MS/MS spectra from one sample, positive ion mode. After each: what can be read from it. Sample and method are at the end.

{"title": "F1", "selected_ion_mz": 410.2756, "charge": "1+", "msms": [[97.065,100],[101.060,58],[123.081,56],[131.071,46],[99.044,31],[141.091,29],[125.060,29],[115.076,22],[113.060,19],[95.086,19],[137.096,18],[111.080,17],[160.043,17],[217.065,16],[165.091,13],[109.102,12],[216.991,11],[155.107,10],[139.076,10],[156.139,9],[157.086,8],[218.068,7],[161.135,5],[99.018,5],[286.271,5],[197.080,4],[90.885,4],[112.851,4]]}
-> C19H40NO8+; most likely C19H36O8 as [M+NH4]+. No structure assigned. Observed at 3.0 min.
Assigned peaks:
- 95.086 C7H11+
- 97.065 C6H9O+
- 99.044 C5H7O2+
- 101.060 C5H9O2+
- 109.102 C8H13+
- 111.080 C7H11O+
- 113.060 C6H9O2+
- 115.076 C6H11O2+
- 123.081 C8H11O+
- 125.060 C7H9O2+
- 131.071 C6H11O3+
- 137.096 C9H13O+
- 139.076 C8H11O2+
- 141.091 C8H13O2+
- 155.107 C9H15O2+
- 156.139 C9H18NO+
- 157.086 C8H13O3+
- 165.091 C10H13O2+

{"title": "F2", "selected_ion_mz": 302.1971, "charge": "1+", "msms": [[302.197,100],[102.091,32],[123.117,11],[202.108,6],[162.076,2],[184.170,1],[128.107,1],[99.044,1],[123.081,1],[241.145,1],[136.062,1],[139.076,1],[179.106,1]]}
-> Tentatively CC1(C)CC(OC(=O)CCC(=O)O)CC(C)(C)N1CCO or a related isomer (C15H27NO5, [M+H]+). Observed at 3.2 min.
Candidates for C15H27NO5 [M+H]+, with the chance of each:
- CC1(C)CC(O)CC(C)(C)N1CCOC(=O)CCC(=O)O, p=0.30
- CC1(C)CC(OC(=O)CCC(=O)O)CC(C)(C)N1CCO, p=0.30
- none of these, p=0.40
Assigned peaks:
- 102.091 C5H12NO+
- 123.117 C9H15+
- 162.076 C6H12NO4+
- 184.170 C11H22NO+
- 202.108 C9H16NO4+
- 302.197 C15H28NO5+ precursor

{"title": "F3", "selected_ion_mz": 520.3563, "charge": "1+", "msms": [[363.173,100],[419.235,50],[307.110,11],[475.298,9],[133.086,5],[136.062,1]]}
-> C30H51NO4P+; most likely C30H47O4P as [M+NH4]+. No structure assigned. Observed at 2.8 min.
Candidates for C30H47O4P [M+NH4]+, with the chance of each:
- bis(2,4-ditert-butylphenyl) ethyl phosphate, CCOP(=O)(Oc1ccc(C(C)(C)C)cc1C(C)(C)C)Oc1ccc(C(C)(C)C)cc1C(C)(C)C, p=0.37
- none of these, p=0.63
Assigned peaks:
- 307.110 C16H20O4P+
- 363.173 C20H28O4P+
- 419.235 C24H36O4P+
- 475.298 C28H44O4P+ (loss of C2H7N)

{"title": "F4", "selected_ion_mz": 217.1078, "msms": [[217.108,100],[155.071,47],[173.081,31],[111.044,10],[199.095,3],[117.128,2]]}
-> Ion formula probably C10H17O5+. The call may need more than this one scan. Observed at 0.4 min.
Candidates, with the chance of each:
- bis(2-hydroxyethyl) hexanedioate, O=C(CCCCC(=O)OCCO)OCCO as [M+H-H2O]+, p=0.07
- Lactone G (AA-DEG), O=C1CCCCC(=O)OCCOCCO1 as [M+H]+, p=0.07
- 6-[2-(2-hydroxyethoxy)ethoxy]-6-oxohexanoic acid, O=C(O)CCCCC(=O)OCCOCCO as [M+H-H2O]+, p=0.05
- none of these, p=0.81
Assigned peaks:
- 111.044 C6H7O2+
- 117.128 C7H17O+ (loss of C3O4)
- 155.071 C8H11O3+ (loss of C2H6O2)
- 173.081 C8H13O4+ (loss of C2H4O)
- 217.108 C10H17O5+ precursor

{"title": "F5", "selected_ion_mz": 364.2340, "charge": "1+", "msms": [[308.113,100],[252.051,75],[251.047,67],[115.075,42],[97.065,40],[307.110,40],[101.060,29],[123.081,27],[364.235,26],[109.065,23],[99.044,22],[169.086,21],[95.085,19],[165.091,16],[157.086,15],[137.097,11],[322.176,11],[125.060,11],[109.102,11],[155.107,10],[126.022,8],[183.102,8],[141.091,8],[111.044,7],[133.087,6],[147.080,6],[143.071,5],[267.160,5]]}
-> Ion formula probably C17H34NO7+. Observed at 3.0 min.
Assigned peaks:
- 95.085 C7H11+
- 97.065 C6H9O+
- 99.044 C5H7O2+
- 101.060 C5H9O2+
- 109.065 C7H9O+
- 109.102 C8H13+
- 111.044 C6H7O2+
- 115.075 C6H11O2+
- 123.081 C8H11O+
- 125.060 C7H9O2+
- 133.087 C6H13O3+
- 137.097 C9H13O+
- 141.091 C8H13O2+
- 143.071 C7H11O3+
- 155.107 C9H15O2+
- 157.086 C8H13O3+
- 165.091 C10H13O2+
- 169.086 C9H13O3+
- 183.102 C10H15O3+
- 267.160 C15H23O4+ (loss of C2H11NO3)
- 364.235 C17H34NO7+ precursor

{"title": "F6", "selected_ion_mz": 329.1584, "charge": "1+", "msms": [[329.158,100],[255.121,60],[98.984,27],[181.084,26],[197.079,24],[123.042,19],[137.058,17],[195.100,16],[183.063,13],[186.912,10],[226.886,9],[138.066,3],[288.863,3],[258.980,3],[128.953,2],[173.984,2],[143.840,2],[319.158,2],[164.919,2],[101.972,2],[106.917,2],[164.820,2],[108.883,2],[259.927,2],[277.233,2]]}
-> Ion formula probably C14H26NaO7+. This scan alone may not settle the call. Observed at 3.4 min.
Assigned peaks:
- 123.042 C5H8NaO2+
- 137.058 C6H10NaO2+
- 181.084 C8H14NaO3+
- 183.063 C7H12NaO4+
- 195.100 C9H16NaO3+
- 197.079 C8H14NaO4+
- 255.121 C11H20NaO5+ (loss of C3H6O2)
- 329.158 C14H26NaO7+ precursor

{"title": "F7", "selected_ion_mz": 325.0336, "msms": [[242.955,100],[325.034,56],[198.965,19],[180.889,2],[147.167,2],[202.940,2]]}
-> Likely inorganic or metal-containing ion. Observed at 2.7 min.

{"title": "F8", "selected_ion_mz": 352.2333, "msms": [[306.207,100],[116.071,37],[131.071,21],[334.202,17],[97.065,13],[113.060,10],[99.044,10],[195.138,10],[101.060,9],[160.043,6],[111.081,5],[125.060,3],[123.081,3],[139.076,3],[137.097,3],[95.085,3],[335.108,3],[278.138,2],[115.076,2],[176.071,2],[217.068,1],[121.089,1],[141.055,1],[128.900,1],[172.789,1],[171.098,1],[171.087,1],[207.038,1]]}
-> Composition C16H34NO7+; not identified further. This scan alone may not settle the call. Observed at 2.9 min.

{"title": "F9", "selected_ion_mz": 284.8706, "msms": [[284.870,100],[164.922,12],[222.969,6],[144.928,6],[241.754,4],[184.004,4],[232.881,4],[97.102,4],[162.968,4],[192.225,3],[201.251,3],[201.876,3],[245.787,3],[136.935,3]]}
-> Likely inorganic or metal-containing ion. Observed at 0.4 min.

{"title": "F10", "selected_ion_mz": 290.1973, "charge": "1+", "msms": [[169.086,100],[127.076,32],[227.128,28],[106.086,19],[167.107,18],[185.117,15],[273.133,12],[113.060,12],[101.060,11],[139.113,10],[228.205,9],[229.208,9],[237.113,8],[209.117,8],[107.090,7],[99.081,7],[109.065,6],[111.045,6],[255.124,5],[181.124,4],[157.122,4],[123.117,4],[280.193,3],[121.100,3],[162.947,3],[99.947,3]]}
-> C14H28NO5+; most likely C14H24O5 as [M+NH4]+. No structure assigned. Observed at 3.2 min.

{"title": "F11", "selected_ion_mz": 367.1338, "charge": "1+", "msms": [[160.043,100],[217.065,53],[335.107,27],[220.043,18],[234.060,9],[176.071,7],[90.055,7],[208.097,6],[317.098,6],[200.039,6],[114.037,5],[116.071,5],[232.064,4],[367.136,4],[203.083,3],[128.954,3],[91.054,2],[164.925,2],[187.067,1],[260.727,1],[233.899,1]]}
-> [M+H]+ of C17H22N2O5S, probably COC(=O)C(NC(=O)Cc1ccccc1)C1NC(C(=O)O)C(C)(C)S1. Class: Carboxylic acids and derivatives. Observed at 3.6 min.
Candidates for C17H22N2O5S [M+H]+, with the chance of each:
- COC(=O)C(NC(=O)Cc1ccccc1)C1NC(C(=O)O)C(C)(C)S1, p=0.72
- none of these, p=0.28
Assigned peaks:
- 90.055 C3H8NO2+
- 114.037 C5H8NS+
- 116.071 C5H10NO2+
- 160.043 C6H10NO2S+ from *C1NC(C(=O)O)C(C)(C)S1
- 176.071 C10H10NO2+
- 200.039 C8H10NO3S+
- 208.097 C11H14NO3+ from *C(NC(=O)Cc1ccccc1)C(=O)OC
- 220.043 C11H10NO2S+
- 234.060 C12H12NO2S+
- 335.107 C16H19N2O4S+ (loss of CH4O)
- 367.136 C17H23N2O5S+ precursor

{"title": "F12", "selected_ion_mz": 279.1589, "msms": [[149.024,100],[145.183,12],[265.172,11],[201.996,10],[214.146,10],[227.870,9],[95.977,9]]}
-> C16H23O4+; most likely C16H22O4 as [M+H]+. No structure assigned. Observed at 0.0 min.
Candidates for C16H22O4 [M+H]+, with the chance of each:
- Dibutyl phthalate, CCCCOC(=O)c1ccccc1C(=O)OCCCC, p=0.21
- Diisobutyl phthalate, CC(C)COC(=O)c1ccccc1C(=O)OCC(C)C, p=0.05
- Octyl hydrogen phthalate, CCCCCCCCOC(=O)c1ccccc1C(=O)O, p=0.04
- none of these, p=0.70
Assigned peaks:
- 149.024 C8H5O3+

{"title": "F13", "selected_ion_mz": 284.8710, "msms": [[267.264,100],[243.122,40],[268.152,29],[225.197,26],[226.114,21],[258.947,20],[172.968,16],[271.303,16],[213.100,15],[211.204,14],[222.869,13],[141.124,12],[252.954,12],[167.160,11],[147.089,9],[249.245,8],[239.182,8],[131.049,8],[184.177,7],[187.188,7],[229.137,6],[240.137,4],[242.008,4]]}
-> Likely inorganic or metal-containing ion. This scan alone may not settle the call. Observed at 1.4 min.

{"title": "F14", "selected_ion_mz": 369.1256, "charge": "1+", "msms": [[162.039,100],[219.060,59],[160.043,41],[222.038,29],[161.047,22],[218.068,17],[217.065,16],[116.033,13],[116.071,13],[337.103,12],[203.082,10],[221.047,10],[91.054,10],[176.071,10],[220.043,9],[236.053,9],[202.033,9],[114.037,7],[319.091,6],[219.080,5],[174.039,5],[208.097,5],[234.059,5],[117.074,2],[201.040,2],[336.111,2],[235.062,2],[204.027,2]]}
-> Low-mass fragments fit 116.071 C5H10NO2+, 91.054 C7H7+. Observed at 2.8 min.

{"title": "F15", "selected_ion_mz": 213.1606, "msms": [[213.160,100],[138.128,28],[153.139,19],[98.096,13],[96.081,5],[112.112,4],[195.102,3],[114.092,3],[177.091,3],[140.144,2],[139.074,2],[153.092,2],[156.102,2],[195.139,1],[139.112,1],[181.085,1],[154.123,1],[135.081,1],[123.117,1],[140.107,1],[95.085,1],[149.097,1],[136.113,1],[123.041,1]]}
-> Ion formula probably C11H21N2O2+. Observed at 3.9 min.
Assigned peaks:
- 96.081 C6H10N+
- 98.096 C6H12N+
- 112.112 C7H14N+
- 114.092 C6H12NO+ (loss of C5H9NO)
- 138.128 C9H16N+ (loss of C2H5NO2)
- 140.144 C9H18N+ (loss of C2H3NO2)
- 153.092 C9H13O2+ (loss of C2H8N2)
- 153.139 C9H17N2+ (loss of C2H4O2)
- 156.102 C8H14NO2+ (loss of C3H7N)
- 213.160 C11H21N2O2+ precursor

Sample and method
Organism: Homo sapiens
Acquired on: LTQ Orbitrap Velos
Sample: treatment: mock infection (no virus); method: lipidomics LC-MS/MS, positive mode, HSS T3, LTQ Orbitrap Velos; material: primary lung fibroblasts; time: 48 h
Title: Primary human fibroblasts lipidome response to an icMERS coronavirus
